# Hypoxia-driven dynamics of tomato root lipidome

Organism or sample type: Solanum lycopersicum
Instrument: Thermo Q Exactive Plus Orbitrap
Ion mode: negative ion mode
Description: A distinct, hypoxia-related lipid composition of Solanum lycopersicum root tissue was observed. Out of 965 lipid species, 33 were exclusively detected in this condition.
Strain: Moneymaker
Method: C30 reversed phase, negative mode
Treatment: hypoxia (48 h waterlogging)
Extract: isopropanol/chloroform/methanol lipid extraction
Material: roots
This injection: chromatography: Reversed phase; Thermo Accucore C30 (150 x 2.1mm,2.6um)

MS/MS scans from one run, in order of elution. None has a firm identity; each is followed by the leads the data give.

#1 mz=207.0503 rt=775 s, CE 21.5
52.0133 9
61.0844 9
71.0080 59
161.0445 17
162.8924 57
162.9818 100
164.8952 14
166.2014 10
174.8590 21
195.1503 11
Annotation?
Reads as inorganic or metal-containing ion. The spectrum may be mixed.

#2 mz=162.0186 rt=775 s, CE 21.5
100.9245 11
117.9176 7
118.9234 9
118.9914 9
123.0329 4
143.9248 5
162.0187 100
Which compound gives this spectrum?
Reads as inorganic or metal-containing ion.

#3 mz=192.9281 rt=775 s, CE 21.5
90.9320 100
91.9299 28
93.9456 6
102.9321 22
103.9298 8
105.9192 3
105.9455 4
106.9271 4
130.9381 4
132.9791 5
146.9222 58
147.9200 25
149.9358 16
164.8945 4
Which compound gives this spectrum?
Reads as inorganic or metal-containing ion.

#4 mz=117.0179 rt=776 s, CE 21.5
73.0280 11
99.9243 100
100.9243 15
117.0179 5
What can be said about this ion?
Reads as inorganic or metal-containing ion. The spectrum may be mixed.

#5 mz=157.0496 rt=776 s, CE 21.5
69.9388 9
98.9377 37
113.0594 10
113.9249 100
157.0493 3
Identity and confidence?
Reads as inorganic or metal-containing ion. The spectrum may be mixed.

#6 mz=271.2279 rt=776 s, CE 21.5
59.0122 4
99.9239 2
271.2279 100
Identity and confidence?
Ion formula probably C16H31O3-.

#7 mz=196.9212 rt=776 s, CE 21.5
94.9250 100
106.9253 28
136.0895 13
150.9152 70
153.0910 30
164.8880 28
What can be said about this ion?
Reads as inorganic or metal-containing ion.

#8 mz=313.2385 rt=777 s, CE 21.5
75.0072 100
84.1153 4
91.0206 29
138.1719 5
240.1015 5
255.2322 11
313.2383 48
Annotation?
Ion C18H33O4-, likely [M-H]- of C18H34O4; structure open. Much of the strong signal is not assigned to this ion.

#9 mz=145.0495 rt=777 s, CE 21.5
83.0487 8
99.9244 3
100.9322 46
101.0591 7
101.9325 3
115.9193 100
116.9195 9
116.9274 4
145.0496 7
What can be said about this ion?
Reads as inorganic or metal-containing ion. The spectrum may be mixed.

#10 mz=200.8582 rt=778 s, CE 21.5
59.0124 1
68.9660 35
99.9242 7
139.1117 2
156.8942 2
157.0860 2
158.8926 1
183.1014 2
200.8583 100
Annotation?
Reads as inorganic or metal-containing ion. A better scan would help confirm this.

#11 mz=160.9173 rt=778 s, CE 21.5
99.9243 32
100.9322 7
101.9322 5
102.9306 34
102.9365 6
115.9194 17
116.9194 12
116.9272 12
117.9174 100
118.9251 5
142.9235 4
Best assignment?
Reads as inorganic or metal-containing ion. The spectrum may be mixed.

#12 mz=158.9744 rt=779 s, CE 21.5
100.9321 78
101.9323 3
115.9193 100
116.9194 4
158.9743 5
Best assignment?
Reads as inorganic or metal-containing ion.

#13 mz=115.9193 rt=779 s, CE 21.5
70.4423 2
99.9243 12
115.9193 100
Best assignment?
Reads as inorganic or metal-containing ion. A better scan would help confirm this.

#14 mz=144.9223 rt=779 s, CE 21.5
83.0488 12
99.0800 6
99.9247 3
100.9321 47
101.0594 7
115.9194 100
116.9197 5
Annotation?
Reads as inorganic or metal-containing ion.

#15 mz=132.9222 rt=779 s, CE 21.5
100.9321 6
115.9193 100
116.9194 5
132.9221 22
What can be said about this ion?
Reads as inorganic or metal-containing ion. A better scan would help confirm this.

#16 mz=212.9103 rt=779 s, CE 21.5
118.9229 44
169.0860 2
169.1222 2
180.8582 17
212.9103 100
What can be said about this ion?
Reads as inorganic or metal-containing ion.

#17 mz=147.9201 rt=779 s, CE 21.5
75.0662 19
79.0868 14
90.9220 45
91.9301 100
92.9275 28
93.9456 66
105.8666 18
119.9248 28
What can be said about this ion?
Reads as inorganic or metal-containing ion.

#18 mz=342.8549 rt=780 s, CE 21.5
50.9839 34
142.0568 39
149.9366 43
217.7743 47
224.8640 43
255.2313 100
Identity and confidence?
Reads as inorganic or metal-containing ion.

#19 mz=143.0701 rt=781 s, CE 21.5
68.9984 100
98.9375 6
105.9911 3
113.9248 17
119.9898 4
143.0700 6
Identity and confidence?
Reads as inorganic or metal-containing ion. A better scan would help confirm this. The spectrum may be mixed.

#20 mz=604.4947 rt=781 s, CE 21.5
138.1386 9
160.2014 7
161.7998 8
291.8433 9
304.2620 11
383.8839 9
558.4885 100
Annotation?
Ion formula probably C37H66NO5-.
Assigned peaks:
- 558.4885 C36H64NO3- (loss of CH2O2)

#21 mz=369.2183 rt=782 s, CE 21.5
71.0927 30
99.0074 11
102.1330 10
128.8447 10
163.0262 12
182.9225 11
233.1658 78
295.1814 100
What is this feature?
Ion formula probably C22H29N2O3-. A better scan would help confirm this.
Assigned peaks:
- 233.1658 C14H21N2O-
- 295.1814 C19H23N2O- (loss of C3H6O2)

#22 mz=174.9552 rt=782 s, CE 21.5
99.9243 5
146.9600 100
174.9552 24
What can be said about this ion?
Reads as inorganic or metal-containing ion.

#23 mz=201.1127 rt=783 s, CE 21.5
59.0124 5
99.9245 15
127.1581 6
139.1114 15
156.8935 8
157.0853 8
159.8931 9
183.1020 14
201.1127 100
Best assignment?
Ion formula probably C10H17O4-. A better scan would help confirm this. The spectrum may be mixed.

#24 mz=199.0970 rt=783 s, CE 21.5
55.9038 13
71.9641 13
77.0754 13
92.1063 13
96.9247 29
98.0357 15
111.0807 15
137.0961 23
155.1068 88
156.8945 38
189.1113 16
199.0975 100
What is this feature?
Mass differences fit CO2 to 155.1068. No formula scored well. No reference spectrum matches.

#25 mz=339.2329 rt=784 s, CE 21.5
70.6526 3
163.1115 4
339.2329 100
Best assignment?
Composition C23H31O2-; not identified further. A better scan would help confirm this.

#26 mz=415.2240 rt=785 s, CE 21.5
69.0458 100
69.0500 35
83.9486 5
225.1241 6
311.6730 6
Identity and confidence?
Ion formula probably C23H31N2O5-. This ion alone may not settle the call.
Assigned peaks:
- 69.0458 C3H5N2-
- 225.1241 C11H17N2O3-

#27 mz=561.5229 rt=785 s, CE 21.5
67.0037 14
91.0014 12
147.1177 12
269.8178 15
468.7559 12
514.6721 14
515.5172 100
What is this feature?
Reads as inorganic or metal-containing ion.

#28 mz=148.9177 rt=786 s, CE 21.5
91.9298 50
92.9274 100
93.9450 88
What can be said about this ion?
Reads as inorganic or metal-containing ion. A better scan would help confirm this.

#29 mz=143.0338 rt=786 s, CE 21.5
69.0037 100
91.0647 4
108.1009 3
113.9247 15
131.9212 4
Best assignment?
Reads as inorganic or metal-containing ion. A better scan would help confirm this. The spectrum may be mixed.
